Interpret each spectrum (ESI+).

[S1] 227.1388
"227.138","6" precursor; "157.061","100" C6H9N2O3+ (*C1(CC)C(=O)NC(=O)NC1=O); "139.112","41" C9H15O+ (loss of C2H4N2O2); "129.066","13" C5H9N2O2+ (loss of C6H10O); "114.055","10" C5H8NO2+ (loss of C6H11NO); "97.028","20" C5H5O2+ (loss of C6H14N2O); "87.019","5" C2H3N2O2+ (loss of C9H16O); "86.060","7" C4H8NO+ (loss of C7H11NO2); "69.070","21" C5H9+ (loss of C6H10N2O3); "69.034","4" C4H5O+ (loss of C7H14N2O2)
Best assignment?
[M+H]+ of C11H18N2O3, probably pentobarbital, CCCC(C)C1(CC)C(=O)NC(=O)NC1=O. Likely class: Diazines. Confidence 0.83. Retention time: 257 s.
Ranked candidates for C11H18N2O3 [M+H]+: 0.83 pentobarbital, CCCC(C)C1(CC)C(=O)NC(=O)NC1=O; 0.04 5-ethyl-5-pentan-3-yl-1,3-diazinane-2,4,6-trione, CCC(CC)C1(CC)C(=O)NC(=O)NC1=O; 0.03 Amobarbital, CCC1(CCC(C)C)C(=O)N=C(O)NC1=O; 0.10 something else

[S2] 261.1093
"261.109","100" precursor; "243.137","19"; "215.142","6"; "201.127","4"; "173.132","3"; "147.080","45" C10H11O+ (loss of C3H7NaO3); "135.080","14" C9H11O+ (loss of C4H7NaO3); "133.101","6" C10H13+ (loss of C3H5NaO4); "119.085","16" C9H11+ (loss of C4H7NaO4); "114.064","3"; "99.044","5" C5H7O2+ (loss of C8H11NaO2); "77.027","3"; "71.060","3"
What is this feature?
Likely formula C13H18O4 ([M+Na]+, ion C13H18NaO4+). Confidence 0.75. Retention time: 260 s.

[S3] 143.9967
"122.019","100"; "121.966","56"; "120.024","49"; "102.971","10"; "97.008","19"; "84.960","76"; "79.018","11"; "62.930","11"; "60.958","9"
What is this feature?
Reads as inorganic or metal-containing ion. This scan alone may not settle the call. Confidence 0.78. Retention time: 261 s.

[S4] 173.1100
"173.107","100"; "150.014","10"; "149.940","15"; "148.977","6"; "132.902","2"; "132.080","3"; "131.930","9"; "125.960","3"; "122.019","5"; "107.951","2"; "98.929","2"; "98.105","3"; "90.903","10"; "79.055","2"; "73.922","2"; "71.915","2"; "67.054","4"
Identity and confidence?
By mass alone: 67.054 C5H7+. Retention time: 267 s.

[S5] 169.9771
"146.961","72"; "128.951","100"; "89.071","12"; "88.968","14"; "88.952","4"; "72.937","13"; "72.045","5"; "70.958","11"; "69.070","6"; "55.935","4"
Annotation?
Reads as inorganic or metal-containing ion. Confidence 0.80. Retention time: 269 s.

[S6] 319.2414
"319.242","100" precursor; "309.224","3"; "277.195","3" C21H25+ (loss of C3H6); "263.180","10" C20H23+ (loss of C4H8); "249.164","4" C19H21+ (loss of C5H10); "237.165","3"; "225.164","2" C17H21+ (loss of C7H10); "223.148","12" C17H19+ (loss of C7H12); "211.148","4" C16H19+ (loss of C8H12); "209.133","13" C16H17+ (loss of C8H14); "173.132","2" C13H17+ (loss of C11H14); "159.116","10" C12H15+ (loss of C12H16); "145.100","2" C11H13+ (loss of C13H18); "121.101","2" C9H13+ (loss of C15H18); "106.898","2"; "81.070","4" C6H9+; "73.961","2"; "66.974","2"
What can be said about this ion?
Tentative composition C24H31+. Confidence 0.77. Retention time: 271 s.

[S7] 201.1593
"201.163","16"; "159.117","4"; "113.132","6" C8H17+ (loss of C2H4N2O2); "71.086","100" C5H11+ (loss of C5H10N2O2); "61.040","34"; "57.070","60" C4H9+ (loss of C6H12N2O2)
What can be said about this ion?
Likely formula C10H20N2O2 ([M+H]+, ion C10H21N2O2+). Confidence 0.89. Retention time: 272 s.

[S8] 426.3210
"373.273","22" C24H37O3+ (loss of 2 H2O + NH3); "356.265","8"; "355.263","100" C24H35O2+ (loss of H9NO3); "337.252","27" C24H33O+ (loss of H11NO4); "209.186","6"; "187.149","6"; "173.132","7" C13H17+; "163.149","5"; "161.132","10" C12H17+; "159.117","23" C12H15+; "147.117","9" C11H15+; "145.101","9" C11H13+; "131.085","9" C10H11+; "119.086","6" C9H11+; "107.085","8" C8H11+; "95.086","8" C7H11+; "93.070","6" C7H9+; "81.070","10" C6H9+
Identity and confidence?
[M+NH4]+ of C24H40O5, probably Muricholic acid, CC(CCC(=O)O)C1CCC2C3C(O)C(O)C4CC(O)CCC4(C)C3CCC12C. Likely class: Steroids and steroid derivatives. Confidence 0.70. Retention time: 272 s.
Ranked candidates for C24H40O5 [M+NH4]+: 0.70 Muricholic acid, CC(CCC(=O)O)C1CCC2C3C(O)C(O)C4CC(O)CCC4(C)C3CCC12C; 0.05 CC(CCC(=O)O)C1CCC2C3C(O)CC4CC(O)CCC4(C)C3C(O)CC12C; 0.25 something else

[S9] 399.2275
"399.225","11" precursor; "293.186","34" C16H25N2O3+ (loss of C7H6O); "275.175","11" C16H23N2O2+ (loss of C7H8O2); "274.143","52" C16H20NO3+ (loss of C7H11NO); "251.105","6"; "214.123","22" C14H16NO+ (loss of C9H15NO3); "180.102","7" C10H14NO2+; "168.102","100" C9H14NO2+; "150.091","13" C9H12NO+; "126.091","8" C7H12NO+; "108.081","9" C7H10N+; "107.049","27" C7H7O+; "70.065","5" C4H8N+
Which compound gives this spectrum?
Likely formula C23H30N2O4 ([M+H]+, ion C23H31N2O4+). Confidence 0.83. Retention time: 275 s.

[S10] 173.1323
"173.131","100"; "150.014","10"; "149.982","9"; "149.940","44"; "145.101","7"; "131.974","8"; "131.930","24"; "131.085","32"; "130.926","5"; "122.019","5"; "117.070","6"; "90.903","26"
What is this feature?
Tentative composition C13H17+. Retention time: 276 s.

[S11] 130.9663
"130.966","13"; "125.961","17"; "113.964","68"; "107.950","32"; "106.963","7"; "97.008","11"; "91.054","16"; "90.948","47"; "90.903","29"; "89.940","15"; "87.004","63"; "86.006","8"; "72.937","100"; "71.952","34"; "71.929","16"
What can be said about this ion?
Reads as inorganic or metal-containing ion. Confidence 0.80. Retention time: 278 s.

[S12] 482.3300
"446.309","11" C27H44NO2S+ (loss of 2 H2O); "428.299","10" C27H42NOS+ (loss of 3 H2O); "337.252","6" C24H33O+ (loss of C3H15NO3S); "243.088","4"; "174.094","4" C8H16NOS+; "171.076","11"; "92.053","20" C3H10NS+; "75.026","100" C3H7S+; "69.070","4" C5H9+
What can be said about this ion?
Tentatively CSCCNC(=O)CCC(C)C1CCC2C3C(O)C(O)C4CC(O)CCC4(C)C3CCC12C or a related isomer (C27H47NO4S, [M+H]+). Likely class: Steroids and steroid derivatives. Confidence 0.51. Retention time: 280 s.
Ranked candidates for C27H47NO4S [M+H]+: 0.41 CSCCNC(=O)CCC(C)C1CCC2C3C(O)C(O)C4CC(O)CCC4(C)C3CCC12C; 0.23 CSCCNC(=O)CCC(C)C1CCC2C3C(O)CC4CC(O)CCC4(C)C3CC(O)C12C; 0.36 something else

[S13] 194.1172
"194.117","100" precursor; "135.044","64" C8H7O2+ (loss of C3H9N); "130.989","8"; "129.979","6"; "112.978","9"; "112.967","9"; "111.968","16"; "71.952","25"; "58.066","21" C3H8N+ (loss of C8H8O2); "57.070","5" C4H9+ (loss of C7H7NO2)
What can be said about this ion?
Likely formula C11H16NO2 ([M]+, ion C11H16NO2+). Confidence 0.81. Retention time: 280 s.
Ranked candidates for C11H16NO2 [M]+: 0.48 (4-carboxyphenyl)methyl-trimethylazanium, C[N+](C)(C)Cc1ccc(C(=O)O)cc1; 0.03 (3-carboxyphenyl)methyl-trimethylazanium, C[N+](C)(C)Cc1cccc(C(=O)O)c1; 0.49 something else

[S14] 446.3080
"446.308","32" precursor; "428.298","19" C27H42NOS+ (loss of H2O); "337.253","11" C24H33O+ (loss of C3H11NOS); "161.133","9" C12H17+; "125.840","5"; "92.053","34" C3H10NS+; "75.027","100" C3H7S+; "60.045","4" C2H6NO+
Which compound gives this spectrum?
Tentative composition C27H44NO2S+. Confidence 0.51. Retention time: 281 s.
Ranked candidates for C27H45NO3S [M+H-H2O]+: 0.14 CSCCNC(=O)CCC(C)C1CCC2C3C(=O)CC4CC(O)CCC4(C)C3CCC12C (in silico); 0.86 something else

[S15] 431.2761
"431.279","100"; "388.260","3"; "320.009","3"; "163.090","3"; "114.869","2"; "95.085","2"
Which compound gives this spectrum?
Tentative composition C24H40NaO5+. This scan alone may not settle the call. Retention time: 284 s.

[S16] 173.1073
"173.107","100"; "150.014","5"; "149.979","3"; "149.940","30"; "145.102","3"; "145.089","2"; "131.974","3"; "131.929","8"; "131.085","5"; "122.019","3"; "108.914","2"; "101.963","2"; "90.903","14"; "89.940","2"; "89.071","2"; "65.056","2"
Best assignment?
Ion formula C11H13N2+; adduct and structure open. This scan alone may not settle the call. Retention time: 285 s.

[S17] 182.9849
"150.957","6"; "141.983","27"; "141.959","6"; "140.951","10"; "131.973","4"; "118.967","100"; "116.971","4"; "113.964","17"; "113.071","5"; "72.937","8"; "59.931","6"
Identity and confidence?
Reads as inorganic or metal-containing ion. Confidence 0.80. Retention time: 286 s.

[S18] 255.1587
"255.158","7" precursor; "232.928","5"; "196.142","6"; "195.138","100" C12H19O2+ (loss of C2H4O2); "193.158","4" C13H21O+ (loss of CH2O3); "191.143","4" C13H19O+ (loss of CH2O2 + H2O); "167.143","5" C11H19O+ (loss of C3H4O3); "151.148","14" C11H19+ (loss of C3H4O4); "149.132","6" C11H17+ (loss of C3H6O4); "139.075","15" C8H11O2+ (loss of C6H12O2); "137.096","5" C9H13O+ (loss of C5H10O3); "109.101","20" C8H13+ (loss of C6H10O4); "57.070","6" C4H9+ (loss of C10H14O4)
Annotation?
Likely formula C14H22O4 ([M+H]+, ion C14H23O4+). Confidence 0.89. Retention time: 286 s.

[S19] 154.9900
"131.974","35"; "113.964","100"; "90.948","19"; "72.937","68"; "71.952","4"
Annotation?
Reads as inorganic or metal-containing ion. Confidence 0.80. Retention time: 289 s.

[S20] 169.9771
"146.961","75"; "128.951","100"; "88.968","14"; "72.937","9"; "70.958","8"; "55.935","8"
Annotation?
Reads as inorganic or metal-containing ion. Confidence 0.80. Retention time: 291 s.

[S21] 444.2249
"444.227","100" precursor; "371.966","7"; "327.167","13" C17H24N2NaO3+ (loss of C8H7N); "315.168","35" C16H24N2NaO3+ (loss of C9H7N); "290.315","7"; "202.084","80" C10H13NNaO2+; "148.073","28" C7H11NNaO+; "130.065","12" C9H8N+; "101.920","6"; "100.888","6"
Best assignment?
Tentative composition C25H31N3NaO3+. Likely class: Indoles and derivatives. Confidence 0.89. Retention time: 292 s.

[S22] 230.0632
"230.063","100" precursor; "192.910","3"; "189.036","11" C11H9OS+ (loss of C2H3N); "161.041","2" C10H9S+ (loss of C3H3NO); "84.960","3"
Annotation?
Tentative composition C13H12NOS+. This scan alone may not settle the call. Confidence 0.90. Retention time: 293 s.

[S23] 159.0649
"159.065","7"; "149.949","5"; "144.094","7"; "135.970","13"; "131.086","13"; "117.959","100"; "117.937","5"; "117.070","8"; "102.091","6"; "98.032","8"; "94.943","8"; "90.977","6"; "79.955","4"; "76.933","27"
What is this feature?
Reads as inorganic or metal-containing ion. This scan alone may not settle the call. Confidence 0.78. Retention time: 295 s.

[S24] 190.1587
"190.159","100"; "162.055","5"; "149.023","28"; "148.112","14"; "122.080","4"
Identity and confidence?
Ion formula C13H20N+; adduct and structure open. This scan alone may not settle the call. Retention time: 295 s.

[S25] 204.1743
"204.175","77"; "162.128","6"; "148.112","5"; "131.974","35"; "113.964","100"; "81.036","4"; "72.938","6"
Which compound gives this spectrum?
Tentative composition C14H22N+. This ion alone may not settle the call. Some main peaks are unassigned, so the spectrum may be mixed. Retention time: 301 s.

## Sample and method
Organism or sample type: Rattus
Mass spectrometer: Q Exactive
Preparation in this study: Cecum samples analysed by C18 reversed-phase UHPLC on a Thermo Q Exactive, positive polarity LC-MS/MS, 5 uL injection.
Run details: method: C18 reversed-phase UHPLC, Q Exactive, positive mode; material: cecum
Project: SEED - Rat Cecum
Repository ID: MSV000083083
